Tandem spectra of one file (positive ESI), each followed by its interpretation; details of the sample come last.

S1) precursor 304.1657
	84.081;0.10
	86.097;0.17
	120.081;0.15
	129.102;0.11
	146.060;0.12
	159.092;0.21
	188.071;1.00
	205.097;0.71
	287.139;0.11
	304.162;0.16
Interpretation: [M+H]+ of C16H21N3O3; a weak lead is Val-trp, CC(C)C(N)C(=O)NC(Cc1c[nH]c2ccccc12)C(=O)O or something close to it. Confidence 0.62. tR 3.8 min.
Assigned peaks: 84.081 = C5H10N+ | 86.097 = C5H12N+ | 120.081 = C8H10N+ | 129.102 = C6H13N2O+ | 146.060 = C9H8NO+ | 159.092 = C10H11N2+ | 188.071 = C11H10NO2+ | 205.097 = C11H13N2O2+ (C5H9NO lost) | 287.139 = C16H19N2O3+ (NH3 lost)
Chance of each structure for C16H21N3O3 [M+H]+: 0.62 Val-trp, CC(C)C(N)C(=O)NC(Cc1c[nH]c2ccccc12)C(=O)O | 0.05 2-(2-aminopentanoylamino)-3-(1H-indol-3-yl)propanoic acid, CCCC(N)C(=O)NC(Cc1c[nH]c2ccccc12)C(=O)O | 0.03 NCCCCC(=O)NC(Cc1c[nH]c2ccccc12)C(=O)O (in silico) | 0.30 something else

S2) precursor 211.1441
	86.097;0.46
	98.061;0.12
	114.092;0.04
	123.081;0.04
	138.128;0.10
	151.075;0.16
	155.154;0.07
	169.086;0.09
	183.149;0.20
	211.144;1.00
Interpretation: The ion is C11H19N2O2+. This scan alone may not settle the call. Confidence 0.98. tR 3.9 min.
Assigned peaks: 86.097 = C5H12N+ | 98.061 = C5H8NO+ | 114.092 = C6H12NO+ (C5H7NO lost) | 123.081 = C8H11O+ (C3H8N2O lost) | 138.128 = C9H16N+ (C2H3NO2 lost) | 151.075 = C9H11O2+ (C2H8N2 lost) | 155.154 = C9H19N2+ (C2O2 lost) | 183.149 = C10H19N2O+ (CO lost) | 211.144 = C11H19N2O2+ precursor

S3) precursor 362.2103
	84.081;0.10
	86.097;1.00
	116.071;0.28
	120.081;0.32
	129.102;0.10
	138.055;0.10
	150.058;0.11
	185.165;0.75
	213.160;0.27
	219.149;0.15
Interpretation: [M+H]+ of C16H31N3O4S; a weak lead is Leu-Val-Met, CSCCC(NC(=O)C(NC(=O)C(N)CC(C)C)C(C)C)C(=O)O or something close to it. Confidence 0.51. tR 3.6 min.
Assigned peaks: 84.081 = C5H10N+ | 86.097 = C5H12N+ | 116.071 = C5H10NO2+ | 120.081 = C8H10N+ | 129.102 = C6H13N2O+ | 138.055 = C7H8NO2+ | 150.058 = C5H12NO2S+ | 185.165 = C10H21N2O+ | 213.160 = C11H21N2O2+ | 219.149 = C13H19N2O+

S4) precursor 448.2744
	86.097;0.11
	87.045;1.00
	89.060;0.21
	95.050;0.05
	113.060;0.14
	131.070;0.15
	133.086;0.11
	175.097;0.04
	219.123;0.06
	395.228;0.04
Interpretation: Best ion formula, uncertain: C18H42NO11+. Confidence 0.66. tR 3.6 min.
Assigned peaks: 87.045 = C4H7O2+ | 89.060 = C4H9O2+ | 95.050 = C6H7O+ | 113.060 = C6H9O2+ | 131.070 = C6H11O3+ | 175.097 = C8H15O4+ | 219.123 = C10H19O5+

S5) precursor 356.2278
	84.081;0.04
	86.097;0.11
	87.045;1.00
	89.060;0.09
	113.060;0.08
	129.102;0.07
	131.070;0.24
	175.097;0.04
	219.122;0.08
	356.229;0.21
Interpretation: C15H34NO8+; most likely C15H30O8 as [M+NH4]+. No structure assigned. Confidence 0.79. tR 4.4 min.
Assigned peaks: 87.045 = C4H7O2+ | 89.060 = C4H9O2+ | 113.060 = C6H9O2+ | 131.070 = C6H11O3+ | 175.097 = C8H15O4+ | 356.229 = C15H34NO8+ precursor

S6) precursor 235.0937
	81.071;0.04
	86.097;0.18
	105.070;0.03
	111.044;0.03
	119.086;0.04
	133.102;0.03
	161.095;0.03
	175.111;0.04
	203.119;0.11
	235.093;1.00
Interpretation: By mass alone: 119.086 C9H11+, 111.044 C6H7O2+, 105.070 C8H9+, 81.071 C6H9+. tR 3.8 min.

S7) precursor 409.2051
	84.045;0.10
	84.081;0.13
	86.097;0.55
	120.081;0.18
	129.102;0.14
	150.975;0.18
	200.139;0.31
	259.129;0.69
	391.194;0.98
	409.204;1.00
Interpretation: By mass alone: 129.102 C6H13N2O+, 120.081 C8H10N+, 86.097 C5H12N+, 84.081 C5H10N+, 84.045 C4H6NO+. Tentative formulas, best first: C14H29N6O8+ 0.10. tR 3.4 min.

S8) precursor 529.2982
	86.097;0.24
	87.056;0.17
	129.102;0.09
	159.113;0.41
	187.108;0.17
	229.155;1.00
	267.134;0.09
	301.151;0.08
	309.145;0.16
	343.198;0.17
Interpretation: By mass alone: 159.113 C7H15N2O2+, 129.102 C6H13N2O+, 87.056 C3H7N2O+, 86.097 C5H12N+. Tentative formulas, best first: C23H41N6O8+ 0.49. tR 3.8 min.

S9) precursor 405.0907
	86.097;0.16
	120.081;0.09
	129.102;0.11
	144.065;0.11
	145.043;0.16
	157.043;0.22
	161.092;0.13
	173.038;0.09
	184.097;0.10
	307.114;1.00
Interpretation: C12H26N2O7PS2+; most likely C12H25N2O7PS2 as [M+H]+. No structure assigned. Confidence 0.82. tR 3.6 min.
Assigned peaks: 86.097 = C5H12N+ | 120.081 = C8H10N+ | 129.102 = C6H13N2O+ | 144.065 = C6H10NO3+ | 145.043 = C5H9N2OS+ | 157.043 = C6H9N2OS+ | 161.092 = C6H13N2O3+ | 173.038 = C6H9N2O2S+ | 184.097 = C9H14NO3+ | 307.114 = C12H23N2O3S2+ (H3PO4 lost)
Chance of each structure for C12H25N2O7PS2 [M+H]+: 0.47 CSSCCNC(=O)CCNC(=O)C(O)C(C)(C)COP(=O)(O)O | 0.53 something else

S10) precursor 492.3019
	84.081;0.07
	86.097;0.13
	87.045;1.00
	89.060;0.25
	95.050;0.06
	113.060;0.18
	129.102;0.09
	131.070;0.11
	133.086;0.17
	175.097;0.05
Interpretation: [M+NH4]+ of C20H42O12; a weak lead is OCCOCCOCCOCCOCCOOCCOCCOCCOCCOCCO or something close to it. Confidence 0.52. tR 3.8 min.
Assigned peaks: 87.045 = C4H7O2+ | 89.060 = C4H9O2+ | 95.050 = C6H7O+ | 113.060 = C6H9O2+ | 131.070 = C6H11O3+ | 175.097 = C8H15O4+
Chance of each structure for C20H42O12 [M+NH4]+: 0.20 OCCOCCOCCOCCOCCOOCCOCCOCCOCCOCCO | 0.80 something else

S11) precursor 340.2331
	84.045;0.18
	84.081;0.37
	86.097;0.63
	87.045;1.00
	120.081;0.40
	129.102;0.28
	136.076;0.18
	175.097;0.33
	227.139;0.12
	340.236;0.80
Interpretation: By mass alone: 136.076 C8H10NO+, 129.102 C6H13N2O+, 120.081 C8H10N+, 87.045 C4H7O2+, 86.097 C5H12N+, 84.081 C5H10N+, 84.045 C4H6NO+. Tentative formulas, best first: C15H34NO7+ 0.40. tR 4.0 min.

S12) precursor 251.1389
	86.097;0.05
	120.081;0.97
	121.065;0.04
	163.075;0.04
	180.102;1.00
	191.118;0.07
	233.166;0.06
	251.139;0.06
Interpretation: [M+H]+ of C13H18N2O3; a weak lead is COC(=O)C(Cc1ccccc1)NC(=O)C(C)N or something close to it. Class: Carboxylic acids and derivatives. Confidence 0.63. tR 4.0 min.
Assigned peaks: 86.097 = C5H12N+ | 120.081 = C8H10N+ | 163.075 = C10H11O2+ (C3H8N2O lost) | 180.102 = C10H14NO2+ (C3H5NO lost) | 191.118 = C11H15N2O+ (C2H4O2 lost) | 251.139 = C13H19N2O3+ precursor
Chance of each structure for C13H18N2O3 [M+H]+: 0.63 COC(=O)C(Cc1ccccc1)NC(=O)C(C)N | 0.37 something else

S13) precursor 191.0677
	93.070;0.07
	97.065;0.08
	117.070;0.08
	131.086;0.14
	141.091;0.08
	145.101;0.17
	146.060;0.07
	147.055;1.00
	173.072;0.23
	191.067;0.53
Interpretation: The ion is C9H12NaO3+. Another ion of the same compound would help confirm this. tR 3.5 min.

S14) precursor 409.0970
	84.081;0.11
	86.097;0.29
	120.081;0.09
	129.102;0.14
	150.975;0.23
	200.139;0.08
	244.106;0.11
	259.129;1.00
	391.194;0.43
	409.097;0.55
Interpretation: By mass alone: 129.102 C6H13N2O+, 120.081 C8H10N+, 86.097 C5H12N+, 84.081 C5H10N+. tR 3.4 min.

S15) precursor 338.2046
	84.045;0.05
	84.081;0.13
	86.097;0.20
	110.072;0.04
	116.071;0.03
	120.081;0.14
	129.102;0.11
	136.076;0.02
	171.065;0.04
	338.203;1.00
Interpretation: C15H29N3NaO4+; most likely C15H29N3O4 as [M+Na]+. No structure assigned. Another ion of the same compound would help confirm this. Confidence 0.89. tR 3.6 min.
Assigned peaks: 84.045 = C4H6NO+ | 84.081 = C5H10N+ | 86.097 = C5H12N+ | 110.072 = C5H8N3+ | 116.071 = C5H10NO2+ | 120.081 = C8H10N+ | 129.102 = C6H13N2O+ | 136.076 = C8H10NO+ | 171.065 = C8H11O4+ | 338.203 = C15H29N3NaO4+ precursor

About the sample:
Source given for the study: environmental samples
Mass spectrometer: Q Exactive
Sample: extract: PPL solid-phase extraction; material: seawater dissolved organic matter
Project: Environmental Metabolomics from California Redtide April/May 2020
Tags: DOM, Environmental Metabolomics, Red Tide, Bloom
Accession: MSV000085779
